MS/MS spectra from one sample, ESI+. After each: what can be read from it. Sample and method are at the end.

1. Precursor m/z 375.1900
strong (>30%): 72.081 [C4H10N+] 84.045 [C4H6NO+] 84.081 [C5H10N+] 86.096 [C5H12N+] 132.102 [C6H14NO2+] 226.083 [C9H12N3O4+] 294.145 [C14H20N3O4+]
medium (5-30%): 70.066 [C4H8N+] 87.056 [C3H7N2O+] 88.039 [C3H6NO2+] 102.055 [C4H8NO2+] 110.072 [C5H8N3+] 116.071 [C5H10NO2+] 118.086 [C5H12NO2+] 124.039 [C6H6NO2+] 128.071 [C6H10NO2+] 130.086 [C6H12NO2+] 140.044 159.077 [C6H11N2O3+] 159.113 [C7H15N2O2+] 183.113 [C9H15N2O2+] 189.123 [C8H17N2O3+] 196.241 199.072 [C8H11N2O4+] 201.225 203.104 [C8H15N2O4+] 209.056 216.098 [C8H14N3O4+] 244.093 [C9H14N3O5+] 311.172 [C14H23N4O4+]
Call: [M+H]+ of C15H26N4O7; a weak lead is Glu-Asn-Ile, CCC(C)C(NC(=O)C(CC(N)=O)NC(=O)C(N)CCC(=O)O)C(=O)O or something close to it. (p = 0.50). Eluted at 1.0 min.

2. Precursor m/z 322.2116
strong (>30%): 322.212 [precursor]
medium (5-30%): 60.056 70.066 [C4H8N+] 72.081 [C4H10N+] 84.081 [C5H10N+] 86.097 [C5H12N+] 110.072 [C5H8N3+] 144.081 [C10H10N+] 151.123 [C9H15N2+] 260.103 278.113 278.222 [C16H28N3O+] 280.201 [C15H26N3O2+]
weak (<5%): 56.050 [C3H6N+] 60.045 [C2H6NO+] 61.011 74.060 [C3H8NO+] 84.045 [C4H6NO+] 102.055 [C4H8NO2+] 104.053 116.071 [C5H10NO2+] 120.081 [C8H10N+] 127.087 [C6H11N2O+] 128.071 [C6H10NO2+] 129.102 [C6H13N2O+] 130.050 [C5H8NO3+] 130.086 [C6H12NO2+] 147.113 [C6H15N2O2+] 162.055 [C9H8NO2+] 173.107 [C11H13N2+] 234.197 [C14H24N3+] 235.181 [C14H23N2O+] 263.104 276.207 [C16H26N3O+] 279.225 304.202 [C17H26N3O2+]
Call: C17H28N3O3+; most likely C17H27N3O3 as [M+H]+. No structure assigned. (p = 0.73). Eluted at 1.6 min.

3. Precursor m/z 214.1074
strong (>30%): 70.065 [C4H8N+] 84.081 [C5H10N+] 84.960 122.060 [C7H8NO+] 140.071 [C7H10NO2+] 169.043 176.938 182.081 [C9H12NO3+] 214.107 [precursor]
medium (5-30%): 69.070 [C5H9+] 71.049 [C4H7O+] 72.081 [C4H10N+] 76.098 86.096 [C5H12N+] 88.076 [C4H10NO+] 95.085 [C7H11+] 100.112 [C6H14N+] 107.086 [C8H11+] 109.065 [C7H9O+] 110.060 [C6H8NO+] 111.055 116.071 [C5H10NO2+] 123.081 [C8H11O+] 136.076 [C8H10NO+] 151.075 [C9H11O2+] 154.087 [C8H12NO2+] 155.070 [C8H11O3+] 158.928 165.053 168.065 [C8H10NO3+] 168.102 [C9H14NO2+] 169.086 [C9H13O3+] 194.948 196.097 [C10H14NO3+] 197.082 [C10H13O4+] 204.933
Call: C10H16NO4+; most likely C10H15NO4 as [M+H]+. No structure assigned. (p = 0.88). Eluted at 1.4 min.

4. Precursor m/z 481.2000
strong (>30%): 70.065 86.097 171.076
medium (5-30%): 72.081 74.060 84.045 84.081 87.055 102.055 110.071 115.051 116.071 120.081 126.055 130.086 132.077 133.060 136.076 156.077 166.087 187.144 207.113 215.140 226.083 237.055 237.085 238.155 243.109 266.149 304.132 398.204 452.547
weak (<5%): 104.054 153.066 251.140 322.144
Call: Fragments with one fitting formula: 120.081 C8H10N+, 116.071 C5H10NO2+, 102.055 C4H8NO2+, 87.055 C3H7N2O+, 86.097 C5H12N+, 84.081 C5H10N+, 84.045 C4H6NO+, 74.060 C3H8NO+, 72.081 C4H10N+, 70.065 C4H8N+. Commonly read as 120.081 (phenylalanine immonium), 86.097 (leucine or isoleucine immonium), 84.081 (lysine or pipecolate immonium), though other structures fit. Formula: undetermined. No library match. Eluted at 0.5 min.

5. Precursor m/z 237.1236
strong (>30%): 120.081 [C8H10N+] 132.081 [C9H10N+] 166.086 [C9H12NO2+] 192.066 [C10H10NO3+] 192.102 [C11H14NO2+]
medium (5-30%): 55.935 61.011 70.065 [C4H8N+] 82.065 [C5H8N+] 84.081 [C5H10N+] 86.097 [C5H12N+] 90.977 142.050 [C6H8NO3+] 149.060 [C9H9O2+] 167.090 183.912 188.054 191.118 [C11H15N2O+] 201.923 213.923 237.126 [precursor]
weak (<5%): 56.050 58.066 72.081 [C4H10N+] 114.091 118.065 121.084 129.102 130.065 131.049 170.045 177.054 178.086 190.053 203.939 231.934
Call: C12H17N2O3+; most likely C12H16N2O3 as [M+H]+. No structure assigned. A better scan would help confirm this. (p = 0.90). Eluted at 1.0 min.

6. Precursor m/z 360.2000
strong (>30%): 86.097 [C5H12N+] 102.091 [C5H12NO+] 360.201 [precursor]
medium (5-30%): 62.061 [C2H8NO+] 70.066 [C4H8N+] 72.081 [C4H10N+] 84.081 [C5H10N+] 110.071 116.070 [C5H10NO2+] 123.117 [C9H15+] 129.102 199.180
weak (<5%): 56.050 74.061 84.044 102.055 103.095 120.081 125.070 128.107 130.050 130.086 136.076 145.096 147.113 227.175 261.113 263.127
Call: C17H30NO7+; most likely C17H29NO7 as [M+H]+. No structure assigned. A better scan would help confirm this. (p = 0.79). Eluted at 1.5 min.
Candidates for C17H29NO7 [M+H]+, with the chance of each: CC1(C)CC(OC(=O)CC(CC(=O)O)C(=O)O)CC(C)(C)N1CCO (in silico), p=0.11; other, p=0.89

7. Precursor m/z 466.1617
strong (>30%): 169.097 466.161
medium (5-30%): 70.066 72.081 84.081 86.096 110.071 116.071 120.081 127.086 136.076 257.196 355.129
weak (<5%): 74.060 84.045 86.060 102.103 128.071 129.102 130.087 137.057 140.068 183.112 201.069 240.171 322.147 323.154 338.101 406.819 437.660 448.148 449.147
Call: Fragments with one fitting formula: 130.087 C6H12NO2+, 120.081 C8H10N+, 116.071 C5H10NO2+, 102.103 C4H12N3+, 86.096 C5H12N+, 86.060 C4H8NO+, 84.081 C5H10N+, 84.045 C4H6NO+, 74.060 C3H8NO+, 72.081 C4H10N+, 70.066 C4H8N+. Commonly read as 120.081 (phenylalanine immonium), 86.096 (leucine or isoleucine immonium), 84.081 (lysine or pipecolate immonium), though other structures fit. Tentative formulas, best first: C24H24N3O7+ (score 0.32, explains 91%). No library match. Eluted at 1.6 min.

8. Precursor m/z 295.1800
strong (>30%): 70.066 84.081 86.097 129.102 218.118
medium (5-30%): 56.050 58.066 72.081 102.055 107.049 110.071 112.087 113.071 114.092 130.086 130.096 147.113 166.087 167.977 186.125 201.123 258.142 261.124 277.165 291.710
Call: Fragments with one fitting formula: 147.113 C6H15N2O2+, 130.096 C5H12N3O+, 113.071 C5H9N2O+, 102.055 C4H8NO2+, 86.097 C5H12N+, 84.081 C5H10N+, 72.081 C4H10N+, 70.066 C4H8N+, 58.066 C3H8N+, 56.050 C3H6N+. Commonly read as 86.097 (leucine or isoleucine immonium), 84.081 (lysine or pipecolate immonium), 70.066 (proline immonium), though other structures fit. Tentative formulas, best first: C19H23N2O+ (score 0.40, explains 51%); C11H27N4O3S+ (score 0.09, explains 84%). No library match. Eluted at 0.9 min.

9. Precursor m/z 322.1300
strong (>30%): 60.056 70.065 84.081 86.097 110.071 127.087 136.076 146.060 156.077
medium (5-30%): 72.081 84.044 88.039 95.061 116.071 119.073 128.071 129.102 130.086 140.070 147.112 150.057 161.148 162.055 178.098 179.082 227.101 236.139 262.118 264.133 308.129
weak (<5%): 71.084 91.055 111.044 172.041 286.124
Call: Fragments with one fitting formula: 116.071 C5H10NO2+, 95.061 C5H7N2+, 88.039 C3H6NO2+, 86.097 C5H12N+, 84.081 C5H10N+, 84.044 C4H6NO+, 72.081 C4H10N+, 70.065 C4H8N+. Commonly read as 86.097 (leucine or isoleucine immonium), 84.081 (lysine or pipecolate immonium), 70.065 (proline immonium), though other structures fit. Tentative formulas, best first: C17H16N5O2+ (score 0.19, explains 91%). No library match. Eluted at 0.7 min.

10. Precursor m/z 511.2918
strong (>30%): 84.081 [C5H10N+] 155.118 [C8H15N2O+] 251.070 [C16H11O3+] 265.086 [C17H13O3+] 493.281 [C28H37N4O4+] 494.284 511.292 [precursor]
medium (5-30%): 70.066 [C4H8N+] 98.097 [C6H12N+] 100.076 [C5H10NO+] 110.071 [C5H8N3+] 112.112 [C7H14N+] 126.055 [C6H8NO2+] 129.139 [C7H17N2+] 136.075 [C8H10NO+] 138.055 [C7H8NO2+] 140.068 156.065 [C7H10NO3+] 156.078 [C6H10N3O2+] 169.133 [C9H17N2O+] 214.192 [C11H24N3O+] 229.203 [C11H25N4O+] 251.097 322.142 348.296 476.256 [C28H34N3O4+]
weak (<5%): 72.081 120.081 [C8H10N+] 152.070 [C8H10NO2+] 255.854
Call: C28H39N4O5+; most likely C28H38N4O5 as [M+H]+. No structure assigned. (p = 0.76). Eluted at 0.6 min.

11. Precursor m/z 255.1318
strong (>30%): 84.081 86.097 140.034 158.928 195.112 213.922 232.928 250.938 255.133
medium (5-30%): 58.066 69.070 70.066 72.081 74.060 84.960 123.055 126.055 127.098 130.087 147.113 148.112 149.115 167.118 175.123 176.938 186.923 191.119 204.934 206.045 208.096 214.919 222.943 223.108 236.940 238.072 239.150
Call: Best ion formula, uncertain: C10H20N2NaO4+. The call may need more than this one scan. Eluted at 0.8 min.

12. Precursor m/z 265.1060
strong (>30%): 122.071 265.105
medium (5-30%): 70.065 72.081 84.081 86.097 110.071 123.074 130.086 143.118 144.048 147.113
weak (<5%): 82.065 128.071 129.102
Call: Fragments with one fitting formula: 86.097 C5H12N+, 84.081 C5H10N+, 72.081 C4H10N+, 70.065 C4H8N+. Commonly read as 86.097 (leucine or isoleucine immonium), 84.081 (lysine or pipecolate immonium), 70.065 (proline immonium), though other structures fit. Formula: undetermined. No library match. Eluted at 1.5 min.

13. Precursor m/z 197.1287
strong (>30%): 84.081 [C5H10N+] 134.096 [C9H12N+]
medium (5-30%): 58.066 [C3H8N+] 93.070 [C7H9+] 98.060 [C5H8NO+] 109.065 [C7H9O+] 125.102 130.086 [C6H12NO2+] 135.100 137.060 [C8H9O2+] 174.985 197.128 [precursor]
weak (<5%): 68.050 70.065 [C4H8N+] 91.054 105.070 113.964 126.956 136.039 151.076 178.050
Call: Tentatively alpha-Amino-1H-pyrrole-1-hexanoic acid, NC(CCCCn1cccc1)C(=O)O (C10H16N2O2, [M+H]+). Class: Carboxylic acids and derivatives. (p = 0.60). Eluted at 1.6 min.
Candidates for C10H16N2O2 [M+H]+, with the chance of each: alpha-Amino-1H-pyrrole-1-hexanoic acid, NC(CCCCn1cccc1)C(=O)O, p=0.60; Amyclenomycin, NC1C=CC(CCC(N)C(=O)O)C=C1, p=0.06; other, p=0.34

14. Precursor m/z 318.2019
strong (>30%): 72.081 [C4H10N+] 86.097 [C5H12N+] 185.165 [C10H21N2O+]
medium (5-30%): 70.066 [C4H8N+] 84.081 [C5H10N+] 87.100 116.071 [C5H10NO2+] 130.086 [C6H12NO2+] 143.118 [C7H15N2O+] 159.092 [C10H11N2+] 186.168 200.139 [C9H18N3O2+] 213.160 [C11H21N2O2+]
weak (<5%): 73.084 84.045 [C4H6NO+] 87.056 88.039 102.055 110.072 129.102 141.102 148.060 155.118 157.134 171.113 183.113 187.107 197.129 [C10H17N2O2+] 198.059 201.123 [C9H17N2O3+] 214.163 219.134 228.134 [C10H18N3O3+] 254.175
Call: C14H28N3O5+; most likely C14H27N3O5 as [M+H]+. No structure assigned. Class: Polypeptides. A better scan would help confirm this. (p = 0.86). Eluted at 0.6 min.
Candidates for C14H27N3O5 [M+H]+, with the chance of each: Val-Ile-Ser, CCC(C)C(NC(=O)C(N)C(C)C)C(=O)NC(CO)C(=O)O, p=0.11; Val-Leu-Ser, CC(C)CC(NC(=O)C(N)C(C)C)C(=O)NC(CO)C(=O)O, p=0.05; Ile-Val-Ser, CCC(C)C(N)C(=O)NC(C(=O)NC(CO)C(=O)O)C(C)C, p=0.05; Leu-Val-Ser, CC(C)CC(N)C(=O)NC(C(=O)NC(CO)C(=O)O)C(C)C, p=0.03; other, p=0.76

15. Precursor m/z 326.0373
strong (>30%): 70.065 [C4H8N+] 233.037 247.119 261.031 [C10H7N5O2S+•] 308.026 [C11H10N5O2S2+] 326.037 [precursor]
medium (5-30%): 72.081 84.044 [C4H6NO+] 84.081 86.097 95.061 [C5H7N2+] 110.071 [C5H8N3+] 116.071 120.081 [C8H10N+] 129.102 130.086 134.048 [C7H6N2O+•] 136.076 [C8H10NO+] 147.113 149.071 [C8H9N2O+] 156.077 183.113 211.107 213.123 232.029 [C9H6N5OS+] 234.041 243.017 246.045 [C10H8N5OS+] 260.024 [C10H6N5O2S+] 262.035 279.023 [C10H9N5OS2+•] 279.996 [C9H6N5O2S2+] 295.018 [C10H9N5O2S2+•] 309.029 309.144
weak (<5%): 280.026
Call: The ion is C11H12N5O3S2+. Class: Pteridines and derivatives. (p = 0.96). Eluted at 1.6 min.

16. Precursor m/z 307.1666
strong (>30%): 307.165 [precursor]
medium (5-30%): 56.050 [C3H6N+] 60.045 [C2H6NO+] 70.066 [C4H8N+] 72.081 [C4H10N+] 84.081 [C5H10N+] 86.097 [C5H12N+] 104.053 110.071 130.086 [C6H12NO2+] 137.107 [C8H13N2+] 156.077 261.159 [C15H21N2O2+]
weak (<5%): 58.066 [C3H8N+] 74.060 [C3H8NO+] 84.044 [C4H6NO+] 102.055 [C4H8NO2+] 120.081 [C8H10N+] 128.107 [C7H14NO+] 129.065 [C5H9N2O2+] 129.103 [C6H13N2O+] 132.102 [C6H14NO2+] 134.108 147.076 [C5H11N2O3+] 147.112 [C6H15N2O2+] 159.091 [C10H11N2+] 175.071 [C6H11N2O4+] 195.087 203.121 215.138 [C10H19N2O3+] 221.165 [C13H21N2O+] 262.163 264.207 266.186 299.135
Call: Best ion formula, uncertain: C16H23N2O4+. (p = 0.74). Eluted at 0.7 min.

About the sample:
Organism: Mus musculus
Instrument: Q Exactive
Preparation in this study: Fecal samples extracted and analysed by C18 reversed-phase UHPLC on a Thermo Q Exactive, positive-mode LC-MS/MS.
Treatment: control (no sleep disruption)
Time: day 4 of sleep disruption
Medium: regular chow diet
Method: C18 RP UHPLC, Q Exactive, positive mode
Latitude and longitude as deposited: 42.06 N, 87.67 W
Strain: C57BL/6N
Material: feces
Study: ONR MouseStudy
Tags: Sleep Disruption
